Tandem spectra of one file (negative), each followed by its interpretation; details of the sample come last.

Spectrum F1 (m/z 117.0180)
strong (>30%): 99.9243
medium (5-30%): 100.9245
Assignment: Likely inorganic or metal-containing ion. This scan alone may not settle the call. (p = 0.78) The spectrum may be mixed. Eluted at 416 s. CE 21.5.

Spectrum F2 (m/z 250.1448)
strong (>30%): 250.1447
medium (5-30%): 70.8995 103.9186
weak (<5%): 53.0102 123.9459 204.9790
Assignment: Likely inorganic or metal-containing ion. This scan alone may not settle the call. (p = 0.78). Eluted at 417 s. CE 21.5.

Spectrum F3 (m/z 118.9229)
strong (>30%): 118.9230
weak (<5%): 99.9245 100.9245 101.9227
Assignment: Likely inorganic or metal-containing ion. (p = 0.80). Eluted at 418 s. CE 21.5.

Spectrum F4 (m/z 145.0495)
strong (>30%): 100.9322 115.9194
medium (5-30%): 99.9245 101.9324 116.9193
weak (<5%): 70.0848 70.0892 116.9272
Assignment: Likely inorganic or metal-containing ion. (p = 0.80) The spectrum may be mixed. Eluted at 418 s. CE 21.5.

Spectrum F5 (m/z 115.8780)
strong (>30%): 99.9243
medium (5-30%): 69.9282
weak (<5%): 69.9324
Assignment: Likely inorganic or metal-containing ion. (p = 0.80) The spectrum may be mixed. Eluted at 418 s. CE 21.5.

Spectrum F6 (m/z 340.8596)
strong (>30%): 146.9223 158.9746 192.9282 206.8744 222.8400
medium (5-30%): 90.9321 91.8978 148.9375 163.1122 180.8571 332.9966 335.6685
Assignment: Likely inorganic or metal-containing ion. (p = 0.80). Eluted at 419 s. CE 21.5.

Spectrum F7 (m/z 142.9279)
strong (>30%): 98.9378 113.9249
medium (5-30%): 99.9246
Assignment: Likely inorganic or metal-containing ion. (p = 0.80). Eluted at 419 s. CE 21.5.

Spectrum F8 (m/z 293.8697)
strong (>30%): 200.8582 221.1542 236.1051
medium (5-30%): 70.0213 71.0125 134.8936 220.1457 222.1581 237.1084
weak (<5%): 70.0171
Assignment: Likely inorganic or metal-containing ion. This scan alone may not settle the call. (p = 0.78) The spectrum may be mixed. Eluted at 420 s. CE 21.5.

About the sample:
Sample origin: Solanum lycopersicum
Mass spectrometer: Thermo Q Exactive Plus Orbitrap
Method: C30 reversed phase, negative mode
Material: roots
Extract: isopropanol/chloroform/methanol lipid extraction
Treatment: hypoxia (48 h waterlogging)
Strain: Moneymaker
Run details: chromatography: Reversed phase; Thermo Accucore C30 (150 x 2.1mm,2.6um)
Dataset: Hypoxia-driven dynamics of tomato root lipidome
